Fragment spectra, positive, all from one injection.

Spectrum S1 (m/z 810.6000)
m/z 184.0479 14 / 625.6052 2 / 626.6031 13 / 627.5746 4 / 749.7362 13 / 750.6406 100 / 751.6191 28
Ion formula probably C46H85NO8P+. Some main peaks are unassigned, so the spectrum may be mixed. Retention time: 1259 s.

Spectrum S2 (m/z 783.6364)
m/z 184.0520 100 / 599.6274 3 / 723.5517 27 [C42H78NO6P+•] / 724.5582 17 / 765.6621 15
Probably SM 40:3;O2, C45H87N2O6P, as [M+H]+. A better scan would help confirm this. Retention time: 1245 s.

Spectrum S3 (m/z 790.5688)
m/z 146.9816 60 [C2H5NaO4P+] / 184.0730 2 / 585.5229 30 [C39H69O3+] / 607.5053 84 / 608.5088 4 / 731.4972 100 [C41H73NaO7P+ loss of C3H9N] / 732.5012 5 / 790.5718 5 [precursor]
Ion C44H82NNaO7P+, likely [M+Na]+ of C44H82NO7P; structure open. Class: Glycerophospholipids. Retention time: 1202 s.

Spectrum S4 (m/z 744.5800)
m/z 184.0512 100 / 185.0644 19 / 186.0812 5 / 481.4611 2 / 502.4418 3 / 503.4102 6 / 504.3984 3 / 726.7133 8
A weak lead: PC O-34:3, C42H80NO7P, [M+H]+. What was isolated is the M+2 isotope of that ion. Retention time: 1201 s.

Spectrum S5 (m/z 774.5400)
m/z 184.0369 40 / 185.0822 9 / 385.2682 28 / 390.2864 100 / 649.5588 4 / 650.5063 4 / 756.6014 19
The ion is C45H77NO7P+. A better scan would help confirm this. Retention time: 1195 s.

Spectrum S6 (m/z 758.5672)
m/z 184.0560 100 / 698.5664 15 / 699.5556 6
Ion formula probably C42H81NO8P+. A better scan would help confirm this. Retention time: 1196 s.

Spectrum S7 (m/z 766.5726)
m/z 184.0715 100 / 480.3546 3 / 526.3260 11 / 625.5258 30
The ion is C44H81NO7P+. Retention time: 1180 s.

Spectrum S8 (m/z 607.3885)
m/z 383.1400 4 / 439.2021 30 [C26H32O4P+] / 495.2647 100 [C30H40O4P+] / 551.3278 20 [C34H48O4P+ loss of C4H8]
Ion C38H56O4P+, likely [M+H]+ of C38H55O4P; structure open. Class: Organic phosphoric acids and derivatives. Retention time: 1274 s.
Candidates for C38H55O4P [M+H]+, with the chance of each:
- CC(C)(C)c1ccc(OP(=O)(Oc2ccc(C(C)(C)C)cc2C(C)(C)C)Oc2ccc(C(C)(C)C)cc2C(C)(C)C)cc1 (in silico) 16%
- (2-tert-butylphenyl) bis(2,4-ditert-butylphenyl) phosphate, CC(C)(C)c1ccc(OP(=O)(Oc2ccccc2C(C)(C)C)Oc2ccc(C(C)(C)C)cc2C(C)(C)C)c(C(C)(C)C)c1 4%
- none of these 80%

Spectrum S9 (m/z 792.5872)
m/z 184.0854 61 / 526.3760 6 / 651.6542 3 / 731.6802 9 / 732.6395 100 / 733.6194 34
Ion formula probably C46H83NO7P+. A better scan would help confirm this. Retention time: 1198 s.

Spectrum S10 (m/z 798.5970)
m/z 184.0322 100 / 506.4144 3 / 617.7510 4 / 673.6011 47 / 674.5737 37 [C43H79O3P+•] / 739.5236 25 [C42H76O8P+ loss of C3H9N] / 762.5562 5
Ion formula probably C45H85NO8P+. Class: Glycerophospholipids. A better scan would help confirm this. Retention time: 1218 s.

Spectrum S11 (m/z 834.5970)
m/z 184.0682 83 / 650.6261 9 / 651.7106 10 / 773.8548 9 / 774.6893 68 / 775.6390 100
Ion formula probably C48H85NO8P+. A better scan would help confirm this. Some main peaks are unassigned, so the spectrum may be mixed. Retention time: 1191 s.

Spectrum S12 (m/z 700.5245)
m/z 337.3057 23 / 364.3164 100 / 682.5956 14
Ion formula probably C39H75NO7P+. A better scan would help confirm this. Some main peaks are unassigned, so the spectrum may be mixed. Retention time: 1236 s.

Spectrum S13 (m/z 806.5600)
m/z 146.9816 42 [C2H5NaO4P+] / 184.0730 3 / 491.2526 3 / 601.5178 25 [C39H69O4+] / 623.5000 100 / 747.4918 57 [C41H73NaO8P+ loss of C3H9N] / 806.5659 32 [precursor]
Probably PC 36:3, C44H82NO8P, as [M+Na]+. Retention time: 1174 s.

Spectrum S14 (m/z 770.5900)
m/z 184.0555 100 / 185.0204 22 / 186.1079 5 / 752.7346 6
Ion formula probably C47H80NO7+. A better scan would help confirm this. Some main peaks are unassigned, so the spectrum may be mixed. Retention time: 1209 s.

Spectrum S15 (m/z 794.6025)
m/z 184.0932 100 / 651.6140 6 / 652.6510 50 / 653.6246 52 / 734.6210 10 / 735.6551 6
Ion formula probably C46H85NO7P+. A better scan would help confirm this. Retention time: 1247 s.

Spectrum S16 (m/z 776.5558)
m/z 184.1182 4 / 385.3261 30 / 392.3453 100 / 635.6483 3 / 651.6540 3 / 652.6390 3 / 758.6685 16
The ion is C45H79NO7P+. A better scan would help confirm this. Retention time: 1291 s.

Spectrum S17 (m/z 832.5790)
m/z 146.9816 38 [C2H5NaO4P+] / 341.3046 7 [C21H41O3+] / 489.2366 5 [C25H39NaO6P+] / 627.5339 15 [C41H71O4+] / 649.5156 100 / 773.5077 16 [C43H75NaO8P+ loss of C3H9N] / 832.5817 4 [precursor]
A weak lead: PC 38:4, C46H84NO8P, [M+Na]+. Retention time: 1244 s.

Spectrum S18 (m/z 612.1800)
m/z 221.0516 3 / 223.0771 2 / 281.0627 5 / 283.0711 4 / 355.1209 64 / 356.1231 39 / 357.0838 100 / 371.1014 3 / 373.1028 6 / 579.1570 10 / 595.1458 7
Likely siloxane background ion. A better scan would help confirm this. Retention time: 1236 s.

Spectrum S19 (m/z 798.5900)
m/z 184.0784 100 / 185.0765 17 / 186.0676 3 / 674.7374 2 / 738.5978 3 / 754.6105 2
Ion formula probably C45H83NO8P+. What was isolated is the M+2 isotope of that ion. Retention time: 1191 s.

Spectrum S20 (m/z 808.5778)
m/z 146.9816 90 [C2H5NaO4P+] / 184.0730 20 / 263.2362 2 / 465.2368 6 [C23H39NaO6P+] / 603.5334 49 [C39H71O4+] / 625.5150 100 / 749.5079 29 [C41H75NaO8P+ loss of C3H9N] / 808.5821 10 [precursor]
Ion C44H84NNaO8P+, likely [M+Na]+ of C44H84NO8P; structure open. Class: Glycerophospholipids. Retention time: 1264 s.

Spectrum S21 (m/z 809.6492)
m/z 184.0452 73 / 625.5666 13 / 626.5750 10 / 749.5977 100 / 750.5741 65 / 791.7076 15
Ion formula probably C47H90N2O6P+. A better scan would help confirm this. Retention time: 1274 s.

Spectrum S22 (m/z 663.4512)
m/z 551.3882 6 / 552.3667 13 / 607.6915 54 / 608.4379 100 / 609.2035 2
The ion is C42H64O4P+. A better scan would help confirm this. Retention time: 1270 s.

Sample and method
Sample origin: Homo sapiens
Acquired on: LTQ Velos ETD
Study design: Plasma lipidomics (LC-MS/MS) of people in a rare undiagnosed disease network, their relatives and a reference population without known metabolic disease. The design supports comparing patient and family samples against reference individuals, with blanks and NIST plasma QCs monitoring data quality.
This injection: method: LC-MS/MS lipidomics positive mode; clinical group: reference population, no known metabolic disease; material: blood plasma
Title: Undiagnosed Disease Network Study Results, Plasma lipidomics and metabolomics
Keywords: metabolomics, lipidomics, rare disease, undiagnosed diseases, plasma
